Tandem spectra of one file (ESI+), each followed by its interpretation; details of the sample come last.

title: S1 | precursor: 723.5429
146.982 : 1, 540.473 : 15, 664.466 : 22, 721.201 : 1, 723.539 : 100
A weak lead: SM 34:2;O2, C39H77N2O6P, [M+Na]+. Retention 5.4 min.
Peak formulas, by exact mass: m/z 664.466 C36H68NNaO6P+ (C3H9N lost); m/z 723.539 C39H77N2NaO6P+ (precursor)

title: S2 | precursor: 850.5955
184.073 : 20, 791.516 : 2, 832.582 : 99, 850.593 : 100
A weak lead: PC 40:6;O, C48H84NO9P, [M+H]+. Retention 5.4 min.
Peak formulas, by exact mass: m/z 184.073 C5H15NO4P+; m/z 832.582 C48H83NO8P+ (H2O lost); m/z 850.593 C48H85NO9P+ (precursor)

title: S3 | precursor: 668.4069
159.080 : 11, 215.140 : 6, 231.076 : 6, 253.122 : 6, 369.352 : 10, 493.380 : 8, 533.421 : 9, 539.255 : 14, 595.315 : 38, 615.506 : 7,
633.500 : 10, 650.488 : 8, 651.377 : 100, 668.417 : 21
Candidate ion formulas, none certain: C41H54N3O5+, score 0.09. Retention 5.5 min.

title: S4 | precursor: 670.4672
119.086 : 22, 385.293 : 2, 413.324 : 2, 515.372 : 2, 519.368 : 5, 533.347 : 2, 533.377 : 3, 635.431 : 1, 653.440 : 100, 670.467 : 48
C40H64NO7+; most likely C40H60O7 as [M+NH4]+. No structure assigned. Retention 5.5 min.
Peak formulas, by exact mass: m/z 119.086 C9H11+; m/z 519.368 C31H51O6+; m/z 653.440 C40H61O7+ (NH3 lost); m/z 670.467 C40H64NO7+ (precursor)
Possible structures for C40H60O7 [M+NH4]+ (probability): 0.30 CCCCCCCCCCCCCCCCCC(=O)OCC(O)C1OC(c2ccc(C)cc2)OC2COC(c3ccc(C)cc3)OC21; 0.03 CCCCCCCCCCCCCCCCCC(=O)OCC(O)C1OC(c2ccc(C)c(C)c2)OC2COC(c3ccccc3)OC21 (in silico); 0.03 CCCCCCCCCCCCCCCC(=O)OCC(O)C1OC(c2ccc(CC)cc2)OC2COC(c3ccc(CC)cc3)OC21 (in silico); 0.64 none of these

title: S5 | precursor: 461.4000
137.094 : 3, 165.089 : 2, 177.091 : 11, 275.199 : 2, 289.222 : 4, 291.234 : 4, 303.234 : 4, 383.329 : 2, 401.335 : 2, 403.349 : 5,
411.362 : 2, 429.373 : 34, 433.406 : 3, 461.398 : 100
Best ion formula, uncertain: C30H53O3+. A better scan would help confirm this. Retention 5.5 min.
Peak formulas, by exact mass: m/z 177.091 C11H13O2+; m/z 275.199 C18H27O2+; m/z 291.234 C19H31O2+; m/z 303.234 C20H31O2+; m/z 383.329 C27H43O+ (C3H10O2 lost); m/z 411.362 C29H47O+ (CH6O2 lost); m/z 429.373 C29H49O2+ (CH4O lost); m/z 433.406 C29H53O2+ (CO lost); m/z 461.398 C30H53O3+ (precursor)
Possible structures for C30H52O3 [M+H]+ (probability): 0.11 Cc1c(C)c2c(c(C)c1O)CC(CO)C(C)(CCCC(C)CCCC(C)CCCC(C)C)O2; 0.10 COC12OC(C)(CCCC(C)CCCC(C)CCCC(C)C)CCC1=C(C)C(=O)C(C)=C2C; 0.06 COC1Cc2c(C)c(O)c(C)c(C)c2OC1(C)CCCC(C)CCCC(C)CCCC(C)C; 0.05 COCc1c(C)c(C)c(O)c2c1OC(C)(CCCC(C)CCCC(C)CCCC(C)C)CC2; 0.04 Cc1c(C)c2c(c(C)c1OCO)CCC(C)(CCCC(C)CCCC(C)CCCC(C)C)O2; 0.64 none of these

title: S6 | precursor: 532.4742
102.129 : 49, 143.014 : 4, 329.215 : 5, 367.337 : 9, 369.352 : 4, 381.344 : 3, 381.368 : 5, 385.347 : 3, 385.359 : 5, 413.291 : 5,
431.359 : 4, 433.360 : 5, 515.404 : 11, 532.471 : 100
Best ion formula, uncertain: C34H62NO3+. Retention 5.5 min.
Peak formulas, by exact mass: m/z 102.129 C6H16N+; m/z 369.352 C27H45+; m/z 385.347 C27H45O+; m/z 532.471 C34H62NO3+ (precursor)

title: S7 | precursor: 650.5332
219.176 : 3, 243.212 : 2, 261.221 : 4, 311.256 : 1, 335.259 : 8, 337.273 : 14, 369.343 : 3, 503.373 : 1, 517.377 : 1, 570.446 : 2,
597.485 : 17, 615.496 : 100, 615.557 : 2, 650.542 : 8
C39H72NO6+; most likely C39H68O6 as [M+NH4]+. No structure assigned. Retention 5.5 min.
Peak formulas, by exact mass: m/z 335.259 C21H35O3+; m/z 337.273 C21H37O3+; m/z 597.485 C39H65O4+ (2 H2O + NH3 lost); m/z 615.496 C39H67O5+ (H2O + NH3 lost); m/z 650.542 C39H72NO6+ (precursor)

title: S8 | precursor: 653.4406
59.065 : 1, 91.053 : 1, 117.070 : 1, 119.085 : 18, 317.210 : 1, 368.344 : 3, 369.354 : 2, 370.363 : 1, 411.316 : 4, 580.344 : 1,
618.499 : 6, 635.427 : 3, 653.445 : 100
Best ion formula, uncertain: C40H61O7+. This ion alone may not settle the call. Retention 5.5 min.
Peak formulas, by exact mass: m/z 117.070 C9H9+; m/z 119.085 C9H11+; m/z 317.210 C20H29O3+; m/z 368.344 C27H44+•; m/z 369.354 C27H45+; m/z 635.427 C40H59O6+ (H2O lost); m/z 653.445 C40H61O7+ (precursor)

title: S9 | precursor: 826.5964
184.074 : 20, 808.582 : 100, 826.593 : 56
C46H85NO9P+; most likely C46H84NO9P as [M+H]+. No structure assigned. Retention 5.5 min.
Peak formulas, by exact mass: m/z 184.074 C5H15NO4P+; m/z 808.582 C46H83NO8P+ (H2O lost); m/z 826.593 C46H85NO9P+ (precursor)

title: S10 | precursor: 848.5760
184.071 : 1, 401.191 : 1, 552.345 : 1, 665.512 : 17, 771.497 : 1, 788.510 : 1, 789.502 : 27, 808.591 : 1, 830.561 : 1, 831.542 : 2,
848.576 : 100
Probably PC 38:4;O, C46H84NO9P, as [M+Na]+. Retention 5.5 min.
Peak formulas, by exact mass: m/z 789.502 C43H75NaO9P+ (C3H9N lost); m/z 848.576 C46H84NNaO9P+ (precursor)

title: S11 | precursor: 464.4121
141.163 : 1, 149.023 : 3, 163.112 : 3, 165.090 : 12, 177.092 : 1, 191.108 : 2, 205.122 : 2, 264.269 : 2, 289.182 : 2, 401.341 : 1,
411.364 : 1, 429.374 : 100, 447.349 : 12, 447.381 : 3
C29H54NO3+; most likely C29H50O3 as [M+NH4]+. No structure assigned. Retention 5.6 min.
Peak formulas, by exact mass: m/z 165.090 C10H13O2+; m/z 429.374 C29H49O2+ (H2O + NH3 lost)
Possible structures for C29H50O3 [M+NH4]+ (probability): 0.30 Tocopherylquinone, CC1=C(C)C(=O)C(CCC(C)(O)CCCC(C)CCCC(C)CCCC(C)C)=C(C)C1=O; 0.17 Cc1c(C)c2c(c(C)c1O)CCC(C)(CCCC(C)CCCC(C)CCCC(C)(C)O)O2; 0.16 Cc1c(O)c(C)c2c(c1CO)OC(C)(CCCC(C)CCCC(C)CCCC(C)C)CC2; 0.08 CCCCCCCCCCCCCCCCC(C)(O)CCC1=C(C)C(=O)C(C)=C(C)C1=O; 0.29 none of these

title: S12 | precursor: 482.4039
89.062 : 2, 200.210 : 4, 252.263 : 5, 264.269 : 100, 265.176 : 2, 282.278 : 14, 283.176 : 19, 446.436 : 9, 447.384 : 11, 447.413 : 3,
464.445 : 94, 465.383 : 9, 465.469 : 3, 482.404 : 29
Best ion formula, uncertain: C25H56NO7+. A better scan would help confirm this. Retention 5.6 min.

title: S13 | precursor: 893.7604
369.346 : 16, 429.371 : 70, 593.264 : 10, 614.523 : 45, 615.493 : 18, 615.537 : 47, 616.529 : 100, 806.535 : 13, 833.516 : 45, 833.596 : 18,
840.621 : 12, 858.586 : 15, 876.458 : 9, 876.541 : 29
Best ion formula, uncertain: C58H101O6+. Retention 5.6 min.

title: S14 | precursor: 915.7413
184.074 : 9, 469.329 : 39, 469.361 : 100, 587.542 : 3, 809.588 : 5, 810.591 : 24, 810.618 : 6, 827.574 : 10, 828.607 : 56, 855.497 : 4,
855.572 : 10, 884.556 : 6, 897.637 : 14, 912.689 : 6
Best ion formula, uncertain: C58H100NaO6+. A better scan would help confirm this. Retention 5.6 min.

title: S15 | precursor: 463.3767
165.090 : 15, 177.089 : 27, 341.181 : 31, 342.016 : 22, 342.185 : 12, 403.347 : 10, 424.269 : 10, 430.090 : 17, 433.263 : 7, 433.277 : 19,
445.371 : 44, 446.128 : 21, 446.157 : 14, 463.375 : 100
Best ion formula, uncertain: C29H51O4+. Retention 5.6 min.

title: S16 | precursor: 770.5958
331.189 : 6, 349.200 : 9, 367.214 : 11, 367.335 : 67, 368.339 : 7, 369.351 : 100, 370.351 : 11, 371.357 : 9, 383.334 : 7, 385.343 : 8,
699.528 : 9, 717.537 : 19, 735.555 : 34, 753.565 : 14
C47H80NO7+; most likely C47H76O7 as [M+NH4]+. No structure assigned. Class: Steroids and steroid derivatives. A better scan would help confirm this. Retention 5.7 min.
Peak formulas, by exact mass: m/z 331.189 C20H27O4+; m/z 349.200 C20H29O5+; m/z 367.335 C27H43+; m/z 369.351 C27H45+; m/z 383.334 C27H43O+; m/z 735.555 C47H75O6+ (H2O + NH3 lost); m/z 753.565 C47H77O7+ (NH3 lost)

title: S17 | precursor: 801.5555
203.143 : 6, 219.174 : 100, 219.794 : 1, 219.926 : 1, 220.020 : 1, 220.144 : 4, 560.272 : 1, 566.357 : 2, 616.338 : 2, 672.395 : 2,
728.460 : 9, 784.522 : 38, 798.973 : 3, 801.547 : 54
[M+NH4]+ of C48H69N3O6; best candidate, uncertain: Irganox 3114, CC(C)(C)c1cc(Cn2c(=O)n(Cc3cc(C(C)(C)C)c(O)c(C(C)(C)C)c3)c(=O)n(Cc3cc(C(C)(C)C)c(O)c(C(C)(C)C)c3)c2=O)cc(C(C)(C)C)c1O. Retention 5.7 min.
Peak formulas, by exact mass: m/z 203.143 C14H19O+; m/z 219.174 C15H23O+; m/z 728.460 C44H62N3O6+ (C4H11N lost); m/z 784.522 C48H70N3O6+ (NH3 lost); m/z 801.547 C48H73N4O6+ (precursor)
Possible structures for C48H69N3O6 [M+NH4]+ (probability): 0.66 Irganox 3114, CC(C)(C)c1cc(Cn2c(=O)n(Cc3cc(C(C)(C)C)c(O)c(C(C)(C)C)c3)c(=O)n(Cc3cc(C(C)(C)C)c(O)c(C(C)(C)C)c3)c2=O)cc(C(C)(C)C)c1O; 0.34 none of these

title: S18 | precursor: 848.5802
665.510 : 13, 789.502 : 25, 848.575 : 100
Probably PC 38:4;O, C46H84NO9P, as [M+Na]+. Retention 5.7 min.
Peak formulas, by exact mass: m/z 789.502 C43H75NaO9P+ (C3H9N lost); m/z 848.575 C46H84NNaO9P+ (precursor)

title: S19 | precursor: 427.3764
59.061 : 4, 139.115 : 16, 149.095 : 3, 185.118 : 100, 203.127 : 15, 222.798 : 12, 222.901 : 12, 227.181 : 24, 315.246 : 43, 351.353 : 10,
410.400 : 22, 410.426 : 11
C26H51O4+; most likely C26H50O4 as [M+H]+. No structure assigned. Retention 5.7 min.
Peak formulas, by exact mass: m/z 185.118 C10H17O3+; m/z 203.127 C10H19O4+; m/z 227.181 C17H23+
Possible structures for C26H50O4 [M+H]+ (probability): 0.24 Dioctyl sebacate, CCCCCCCCOC(=O)CCCCCCCCC(=O)OCCCCCCCC; 0.17 bis (2ethylhexyl) sebacate, CCCCC(CC)COC(=O)CCCCCCCCC(=O)OCC(CC)CCCC; 0.07 bis(2-ethylhexyl) 2-ethyloctanedioate, CCCCC(CC)COC(=O)CCCCCC(CC)C(=O)OCC(CC)CCCC; 0.52 none of these

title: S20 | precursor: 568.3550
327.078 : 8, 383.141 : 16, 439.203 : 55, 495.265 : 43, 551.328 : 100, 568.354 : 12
C34H51NO4P+; most likely C34H47O4P as [M+NH4]+. No structure assigned. Retention 5.7 min.
Peak formulas, by exact mass: m/z 327.078 C18H16O4P+; m/z 383.141 C22H24O4P+; m/z 439.203 C26H32O4P+; m/z 495.265 C30H40O4P+ (C4H11N lost); m/z 551.328 C34H48O4P+ (NH3 lost); m/z 568.354 C34H51NO4P+ (precursor)
Possible structures for C34H47O4P [M+NH4]+ (probability): 0.22 bis(2,4-ditert-butylphenyl) phenyl phosphate, CC(C)(C)c1ccc(OP(=O)(Oc2ccccc2)Oc2ccc(C(C)(C)C)cc2C(C)(C)C)c(C(C)(C)C)c1; 0.12 CC(C)(C)c1ccc(OP(=O)(Oc2ccc(C(C)(C)C)cc2)Oc2ccc(C(C)(C)C)cc2C(C)(C)C)cc1 (in silico); 0.66 none of these

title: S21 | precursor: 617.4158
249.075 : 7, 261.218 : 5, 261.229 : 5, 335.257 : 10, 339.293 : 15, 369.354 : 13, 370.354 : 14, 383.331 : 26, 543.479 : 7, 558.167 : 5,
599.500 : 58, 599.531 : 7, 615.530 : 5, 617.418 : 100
Ion formula C38H58NaO5+; adduct and structure open. This ion alone may not settle the call. Retention 6.1 min.

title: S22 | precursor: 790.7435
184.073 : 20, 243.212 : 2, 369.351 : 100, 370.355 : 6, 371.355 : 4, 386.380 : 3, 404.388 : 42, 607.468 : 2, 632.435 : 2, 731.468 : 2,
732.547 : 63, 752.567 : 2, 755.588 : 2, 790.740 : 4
Best ion formula, uncertain: C54H96NO2+. Retention 6.1 min.
Peak formulas, by exact mass: m/z 369.351 C27H45+; m/z 404.388 C27H50NO+; m/z 790.740 C54H96NO2+ (precursor)

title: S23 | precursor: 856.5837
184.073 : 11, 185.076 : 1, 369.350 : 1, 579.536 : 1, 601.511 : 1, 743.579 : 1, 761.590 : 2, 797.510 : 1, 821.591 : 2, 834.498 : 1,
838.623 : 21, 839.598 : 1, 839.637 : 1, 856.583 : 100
Best ion formula, uncertain: C50H83NO8P+. Retention 6.1 min.

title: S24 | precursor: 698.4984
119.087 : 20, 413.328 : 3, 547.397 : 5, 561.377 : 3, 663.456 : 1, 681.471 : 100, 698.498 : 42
Best ion formula, uncertain: C42H68NO7+. Retention 6.2 min.
Peak formulas, by exact mass: m/z 119.087 C9H11+; m/z 547.397 C33H55O6+; m/z 681.471 C42H65O7+ (NH3 lost); m/z 698.498 C42H68NO7+ (precursor)
Possible structures for C42H64O7 [M+NH4]+ (probability): 0.14 CCCCCCCCCCCCCCCCCC(=O)OCC(O)C1OC(c2ccc(C)c(C)c2)OC2COC(c3ccc(C)c(C)c3)OC21; 0.86 none of these

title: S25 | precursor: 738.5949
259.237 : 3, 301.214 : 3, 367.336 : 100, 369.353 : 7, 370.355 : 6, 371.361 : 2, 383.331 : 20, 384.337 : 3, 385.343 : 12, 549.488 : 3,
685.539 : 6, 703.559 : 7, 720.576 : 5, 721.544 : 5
Best ion formula, uncertain: C47H80NO5+. Retention 6.2 min.
Peak formulas, by exact mass: m/z 367.336 C27H43+; m/z 369.353 C27H45+; m/z 383.331 C27H43O+
Possible structures for C47H76O5 [M+NH4]+ (probability): 0.22 CCCCCC(O)C=CC1C(=O)CC(O)C1CC=CCCCC(=O)OC1CCC2(C)C(=CCC3C2CCC2(C)C(C(C)CCCC(C)C)CCC32)C1; 0.78 none of these

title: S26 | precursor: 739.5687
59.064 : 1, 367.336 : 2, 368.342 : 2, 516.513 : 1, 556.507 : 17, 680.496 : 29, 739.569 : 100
C40H81N2NaO6P+; most likely C40H81N2O6P as [M+Na]+. No structure assigned. Retention 6.2 min.
Peak formulas, by exact mass: m/z 680.496 C37H72NNaO6P+ (C3H9N lost); m/z 739.569 C40H81N2NaO6P+ (precursor)

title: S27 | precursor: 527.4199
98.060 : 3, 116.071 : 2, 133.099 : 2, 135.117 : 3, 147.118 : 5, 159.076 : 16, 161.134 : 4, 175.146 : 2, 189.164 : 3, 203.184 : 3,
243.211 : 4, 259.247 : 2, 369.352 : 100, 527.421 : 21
Best ion formula, uncertain: C33H55N2O3+. Retention 6.4 min.
Peak formulas, by exact mass: m/z 159.076 C6H11N2O3+; m/z 243.211 C18H27+; m/z 369.352 C27H45+; m/z 527.421 C33H55N2O3+ (precursor)

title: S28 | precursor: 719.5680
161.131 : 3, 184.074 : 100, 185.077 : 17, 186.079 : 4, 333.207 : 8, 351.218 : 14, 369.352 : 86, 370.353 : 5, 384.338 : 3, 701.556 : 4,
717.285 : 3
Candidate ion formulas, none certain: C39H80N2O7P+, score 0.71. If right, neutral C39H79N2O7P, [M+H]+. If C39H80N2O7P+: fragment formulas: 369.352 C27H45+, 184.074 C5H15NO4P+. Retention 6.5 min.

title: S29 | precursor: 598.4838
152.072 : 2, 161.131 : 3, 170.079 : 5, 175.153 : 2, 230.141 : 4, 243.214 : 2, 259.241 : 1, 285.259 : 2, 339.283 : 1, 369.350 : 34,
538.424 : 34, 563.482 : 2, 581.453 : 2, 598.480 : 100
C38H64NO4+; most likely C38H63NO4 as [M+H]+. No structure assigned. Retention 6.5 min.
Peak formulas, by exact mass: m/z 161.131 C12H17+; m/z 285.259 C21H33+; m/z 369.350 C27H45+; m/z 538.424 C35H56NO3+ (C3H8O lost); m/z 581.453 C38H61O4+ (NH3 lost); m/z 598.480 C38H64NO4+ (precursor)

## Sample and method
Run details: run type: pooled QC; method: reversed phase LC-QTOF
Project: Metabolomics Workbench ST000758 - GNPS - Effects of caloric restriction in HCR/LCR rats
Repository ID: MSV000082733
